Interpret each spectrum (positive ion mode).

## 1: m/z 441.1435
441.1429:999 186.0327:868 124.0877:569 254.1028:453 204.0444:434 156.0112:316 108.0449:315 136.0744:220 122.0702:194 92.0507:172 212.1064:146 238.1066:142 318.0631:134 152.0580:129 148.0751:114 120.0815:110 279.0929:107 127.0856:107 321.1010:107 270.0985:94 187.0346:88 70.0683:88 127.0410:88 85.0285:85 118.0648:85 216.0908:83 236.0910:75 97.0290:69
Likely Cc1cc(C)nc(NS(=O)(=O)c2ccc(NC3OC(CO)C(O)C(O)C3O)cc2)n1 (C18H24N4O7S, [M+H]+). Class: Benzene and substituted derivatives. Elutes at 129 s.
Candidates for C18H24N4O7S [M+H]+, with the chance of each: Cc1cc(C)nc(NS(=O)(=O)c2ccc(NC3OC(CO)C(O)C(O)C3O)cc2)n1, p=0.74 | not listed, p=0.26
Peak formulas, by exact mass: 85.0285: C4H5O2+ | 97.0290: C5H5O2+ | 108.0449: C6H6NO+ | 118.0648: C8H8N+ | 120.0815: C8H10N+ | 122.0702: C6H8N3+ | 127.0410: C9H5N+• | 127.0856: C6H11N2O+ | 136.0744: C6H8N4+• | 148.0751: C9H10NO+ | 152.0580: C7H8N2O2+• | 156.0112: C6H6NO2S+ | 236.0910: C12H14NO4+ | 238.1066: C12H16NO4+ | 254.1028: C12H16NO5+ | 279.0929: C8H15N4O7+ | 318.0631: C12H16NO7S+ | 441.1429: precursor

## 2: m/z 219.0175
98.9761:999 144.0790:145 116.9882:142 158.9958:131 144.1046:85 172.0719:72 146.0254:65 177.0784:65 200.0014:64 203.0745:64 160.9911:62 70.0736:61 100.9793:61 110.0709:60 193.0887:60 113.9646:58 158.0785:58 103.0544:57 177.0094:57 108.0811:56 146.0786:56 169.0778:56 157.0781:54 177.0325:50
Reads as inorganic or metal-containing ion. A better scan would help confirm this. Elutes at 115 s.

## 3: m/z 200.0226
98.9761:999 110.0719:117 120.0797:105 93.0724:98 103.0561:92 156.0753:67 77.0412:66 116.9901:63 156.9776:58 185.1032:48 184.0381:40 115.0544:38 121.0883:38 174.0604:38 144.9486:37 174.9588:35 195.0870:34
Reads as inorganic or metal-containing ion. A better scan would help confirm this. Elutes at 121 s.

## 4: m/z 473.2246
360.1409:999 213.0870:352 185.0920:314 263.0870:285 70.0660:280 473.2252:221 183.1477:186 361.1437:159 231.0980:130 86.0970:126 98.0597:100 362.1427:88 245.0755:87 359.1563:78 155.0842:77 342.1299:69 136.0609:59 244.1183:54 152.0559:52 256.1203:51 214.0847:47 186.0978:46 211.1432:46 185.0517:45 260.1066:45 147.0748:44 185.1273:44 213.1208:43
C20H33N4O9+; most likely C20H32N4O9 as [M+H]+. No structure assigned. Elutes at 122 s.
Candidates for C20H32N4O9 [M+H]+, with the chance of each: CCC(C)C(N)C(=O)N1CCCC1C(=O)NC(CC(=O)O)C(=O)NC(CCC(=O)O)C(=O)O (in silico), p=0.11 | CC(C)CC(N)C(=O)N1CCCC1C(=O)NC(CC(=O)O)C(=O)NC(CCC(=O)O)C(=O)O (in silico), p=0.06 | not listed, p=0.83
Peak formulas, by exact mass: 70.0660: C4H8N+ | 86.0970: C5H12N+ | 98.0597: C5H8NO+ | 136.0609: C4H10NO4+ | 152.0559: C4H10NO5+ | 155.0842: C12H11+ | 185.0920: C8H13N2O3+ | 185.1273: C9H17N2O2+ | 211.1432: C11H19N2O2+ | 213.0870: C9H13N2O4+ | 231.0980: C9H15N2O5+ | 244.1183: C11H18NO5+ | 245.0755: C9H13N2O6+ | 260.1066: C18H14NO+ | 263.0870: C9H15N2O7+ | 342.1299: C14H20N3O7+ | 359.1563: C14H23N4O7+ | 473.2252: precursor

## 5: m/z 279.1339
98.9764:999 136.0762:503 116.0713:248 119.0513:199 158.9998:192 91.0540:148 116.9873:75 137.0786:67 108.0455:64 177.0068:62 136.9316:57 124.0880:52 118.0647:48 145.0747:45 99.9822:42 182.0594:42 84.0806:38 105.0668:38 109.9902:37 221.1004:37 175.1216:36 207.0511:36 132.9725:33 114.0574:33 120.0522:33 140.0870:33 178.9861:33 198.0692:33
The ion is C14H19N2O4+. Some main peaks are unassigned, so the spectrum may be mixed. Elutes at 66 s.

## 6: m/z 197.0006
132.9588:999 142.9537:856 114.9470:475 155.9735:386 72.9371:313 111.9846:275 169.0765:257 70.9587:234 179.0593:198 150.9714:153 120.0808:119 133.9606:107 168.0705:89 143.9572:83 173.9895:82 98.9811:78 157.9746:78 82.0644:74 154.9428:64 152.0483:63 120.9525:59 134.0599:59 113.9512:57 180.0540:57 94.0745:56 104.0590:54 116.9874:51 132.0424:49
Reads as inorganic or metal-containing ion. Elutes at 91 s.

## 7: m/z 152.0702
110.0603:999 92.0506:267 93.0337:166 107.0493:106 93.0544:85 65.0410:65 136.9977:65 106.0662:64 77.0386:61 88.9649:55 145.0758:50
Likely Acetaminophen, CC(=O)Nc1ccc(O)cc1 (C8H9NO2, [M+H]+). A better scan would help confirm this. Elutes at 124 s.
Candidates for C8H9NO2 [M+H]+, with the chance of each: Acetaminophen, CC(=O)Nc1ccc(O)cc1, p=0.89 | not listed, p=0.11
Peak formulas, by exact mass: 77.0386: C6H5+ phenyl | 93.0337: C6H5O+ loss of C2H5NO | 107.0493: C7H7O+ loss of CH3NO | 110.0603: C6H8NO+ loss of C2H2O

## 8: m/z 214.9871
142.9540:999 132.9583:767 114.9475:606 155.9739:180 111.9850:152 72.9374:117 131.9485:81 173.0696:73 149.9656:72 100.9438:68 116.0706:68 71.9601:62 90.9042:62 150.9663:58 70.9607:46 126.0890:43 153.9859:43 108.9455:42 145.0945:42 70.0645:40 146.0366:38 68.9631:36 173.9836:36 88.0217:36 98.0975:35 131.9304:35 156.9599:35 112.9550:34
Reads as inorganic or metal-containing ion. Elutes at 46 s.

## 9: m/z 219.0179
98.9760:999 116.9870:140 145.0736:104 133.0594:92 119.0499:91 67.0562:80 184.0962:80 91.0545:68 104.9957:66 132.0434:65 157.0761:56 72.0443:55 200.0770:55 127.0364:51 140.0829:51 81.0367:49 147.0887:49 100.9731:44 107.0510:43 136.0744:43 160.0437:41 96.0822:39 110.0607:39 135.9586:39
Reads as inorganic or metal-containing ion. A better scan would help confirm this. Elutes at 58 s.

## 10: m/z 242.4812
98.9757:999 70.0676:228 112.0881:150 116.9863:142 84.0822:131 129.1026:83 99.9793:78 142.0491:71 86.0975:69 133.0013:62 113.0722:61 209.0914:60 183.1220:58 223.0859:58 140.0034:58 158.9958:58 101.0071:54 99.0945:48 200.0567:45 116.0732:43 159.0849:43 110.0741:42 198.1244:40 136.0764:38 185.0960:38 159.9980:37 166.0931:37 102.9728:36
Unknown. Elutes at 124 s.

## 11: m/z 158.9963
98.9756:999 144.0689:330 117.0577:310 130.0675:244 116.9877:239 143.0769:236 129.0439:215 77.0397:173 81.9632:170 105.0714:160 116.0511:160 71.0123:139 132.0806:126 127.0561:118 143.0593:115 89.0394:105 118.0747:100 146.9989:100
Likely iron adduct ion: FeC2H7N4O+. A better scan would help confirm this. Elutes at 127 s.

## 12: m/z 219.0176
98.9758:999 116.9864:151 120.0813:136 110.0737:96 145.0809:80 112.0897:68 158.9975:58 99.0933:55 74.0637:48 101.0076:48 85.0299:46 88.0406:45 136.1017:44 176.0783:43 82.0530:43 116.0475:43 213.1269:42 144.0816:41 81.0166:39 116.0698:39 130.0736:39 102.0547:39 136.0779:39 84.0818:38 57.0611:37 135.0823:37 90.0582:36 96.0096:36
Reads as inorganic or metal-containing ion. A better scan would help confirm this. Elutes at 32 s.

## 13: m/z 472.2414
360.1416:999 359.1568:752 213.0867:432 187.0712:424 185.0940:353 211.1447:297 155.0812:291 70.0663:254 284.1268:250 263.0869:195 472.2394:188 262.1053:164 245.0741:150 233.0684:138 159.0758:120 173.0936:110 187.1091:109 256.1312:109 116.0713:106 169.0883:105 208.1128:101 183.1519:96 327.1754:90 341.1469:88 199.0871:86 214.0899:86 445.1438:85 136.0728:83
Ion formula probably C20H34N5O8+. A better scan would help confirm this. Elutes at 118 s.
Peak formulas, by exact mass: 116.0713: C5H10NO2+ | 155.0812: C7H11N2O2+ | 159.0758: C6H11N2O3+ | 169.0883: C12H11N+• | 173.0936: C10H11N3+• | 185.0940: C11H11N3+• | 187.0712: C7H11N2O4+ | 187.1091: C11H13N3+• | 199.0871: C12H11N2O+ | 211.1447: C11H19N2O2+ | 213.0867: C9H13N2O4+ | 245.0741: C7H11N5O5+• | 263.0869: C9H15N2O7+ | 284.1268: C17H18NO3+ | 327.1754: C12H27N2O8+ | 360.1416: C17H20N4O5+• | 472.2394: precursor

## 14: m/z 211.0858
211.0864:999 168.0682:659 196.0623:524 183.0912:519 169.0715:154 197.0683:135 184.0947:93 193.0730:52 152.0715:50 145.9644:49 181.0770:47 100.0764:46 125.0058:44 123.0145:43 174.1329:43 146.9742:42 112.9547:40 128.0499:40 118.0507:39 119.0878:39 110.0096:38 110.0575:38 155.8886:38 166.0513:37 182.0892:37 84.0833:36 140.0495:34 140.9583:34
Likely Pyocyanin, C[n+]1c2ccccc2nc2c([O-])cccc21 (C13H10N2O, [M+H]+). A better scan would help confirm this. Elutes at 63 s.
Candidates, with the chance of each: Pyocyanin, C[n+]1c2ccccc2nc2c([O-])cccc21 as [M+H]+, p=0.70 | C[n+]1c2ccccc2nc2cc(O)ccc21 as [M]+, p=0.08 | not listed, p=0.22
Peak formulas, by exact mass: 128.0499: C9H6N+ loss of C4H5NO | 140.0495: C10H6N+ loss of C3H5NO | 168.0682: C11H8N2+• | 183.0912: C12H11N2+ loss of CO | 196.0623: C12H8N2O+• | 211.0864: precursor

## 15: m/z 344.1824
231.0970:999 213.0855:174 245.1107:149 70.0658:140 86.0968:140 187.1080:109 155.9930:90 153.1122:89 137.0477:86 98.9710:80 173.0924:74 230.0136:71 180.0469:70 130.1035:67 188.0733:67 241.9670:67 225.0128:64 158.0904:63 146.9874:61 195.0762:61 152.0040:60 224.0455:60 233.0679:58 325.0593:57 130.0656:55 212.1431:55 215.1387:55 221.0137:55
Small ions: 130.0656 C9H8N+, 86.0968 C5H12N+, 70.0658 C4H8N+. Elutes at 69 s.

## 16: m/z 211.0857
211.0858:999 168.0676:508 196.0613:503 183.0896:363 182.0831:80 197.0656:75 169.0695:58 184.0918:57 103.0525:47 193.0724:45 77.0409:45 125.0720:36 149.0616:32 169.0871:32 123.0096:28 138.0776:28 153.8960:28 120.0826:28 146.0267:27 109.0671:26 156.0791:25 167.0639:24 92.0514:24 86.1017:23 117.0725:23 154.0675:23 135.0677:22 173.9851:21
The ion is C13H11N2O+. A better scan would help confirm this. Elutes at 33 s.

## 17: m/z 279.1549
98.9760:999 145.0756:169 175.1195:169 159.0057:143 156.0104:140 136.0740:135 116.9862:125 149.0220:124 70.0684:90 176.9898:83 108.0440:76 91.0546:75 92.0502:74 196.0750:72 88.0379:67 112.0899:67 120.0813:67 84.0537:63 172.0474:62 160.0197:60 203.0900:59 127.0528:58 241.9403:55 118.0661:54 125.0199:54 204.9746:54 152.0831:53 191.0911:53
Ion formula probably C14H24NaO4+. This spectrum alone may not be enough to confirm it. Some main peaks are unassigned, so the spectrum may be mixed. Elutes at 109 s.

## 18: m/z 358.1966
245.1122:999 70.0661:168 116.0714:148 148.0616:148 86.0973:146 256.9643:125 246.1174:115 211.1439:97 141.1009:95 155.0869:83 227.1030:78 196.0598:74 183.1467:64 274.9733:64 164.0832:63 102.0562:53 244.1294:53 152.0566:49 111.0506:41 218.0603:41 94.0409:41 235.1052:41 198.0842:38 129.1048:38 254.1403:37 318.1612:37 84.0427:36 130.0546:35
Tentatively Ile-Pro-Glu, CCC(C)C(N)C(=O)N1CCCC1C(=O)NC(CCC(=O)O)C(=O)O or a related isomer (C16H27N3O6, [M+H]+). Elutes at 114 s.
Candidates for C16H27N3O6 [M+H]+, with the chance of each: Leu-Pro-Glu, CC(C)CC(N)C(=O)N1CCCC1C(=O)NC(CCC(=O)O)C(=O)O, p=0.12 | Ile-Pro-Glu, CCC(C)C(N)C(=O)N1CCCC1C(=O)NC(CCC(=O)O)C(=O)O, p=0.09 | CCC(C)C(N)C(=O)N1CCCC1C(=O)NC(C(=O)O)C(C)C(=O)O (in silico), p=0.04 | not listed, p=0.75
Peak formulas, by exact mass: 196.0598: C9H10NO4+ | 211.1439: C11H19N2O2+ | 227.1030: C10H15N2O4+ | 244.1294: C10H18N3O4+ | 245.1122: C10H17N2O5+

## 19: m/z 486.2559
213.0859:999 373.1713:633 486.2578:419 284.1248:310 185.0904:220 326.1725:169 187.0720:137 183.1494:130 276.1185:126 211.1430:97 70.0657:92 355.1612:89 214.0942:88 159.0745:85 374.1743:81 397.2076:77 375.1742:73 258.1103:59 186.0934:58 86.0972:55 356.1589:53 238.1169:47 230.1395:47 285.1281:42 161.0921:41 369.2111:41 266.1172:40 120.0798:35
C21H36N5O8+; most likely C21H35N5O8 as [M+H]+. No structure assigned. Class: Polypeptides. Elutes at 125 s.
Peak formulas, by exact mass: 70.0657: C4H8N+ | 86.0972: C5H12N+ | 161.0921: C6H13N2O3+ | 183.1494: C10H19N2O+ | 185.0904: C6H11N5O2+• | 211.1430: C11H19N2O2+ | 213.0859: C9H13N2O4+ | 230.1395: C12H16N5+ | 238.1169: C11H16N3O3+ | 266.1172: C17H16NO2+ | 276.1185: C10H18N3O6+ | 355.1612: C15H23N4O6+ | 356.1589: C19H22N3O4+ | 369.2111: C17H29N4O5+ | 373.1713: C15H25N4O7+ | 397.2076: C18H29N4O6+ loss of C3H7NO2 | 486.2578: precursor

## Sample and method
Source: Pseudomonas aeruginosa
Acquired on: impact
Preparation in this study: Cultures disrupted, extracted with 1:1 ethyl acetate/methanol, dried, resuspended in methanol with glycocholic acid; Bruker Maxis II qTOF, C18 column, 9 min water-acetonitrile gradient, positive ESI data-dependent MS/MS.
Porcine gastric mucin % w/v: 0.5
Time: 72 h
Strain: PAO1
Medium: Romling artificial sputum medium
Setting: static 24-well plate, 37 C
Title: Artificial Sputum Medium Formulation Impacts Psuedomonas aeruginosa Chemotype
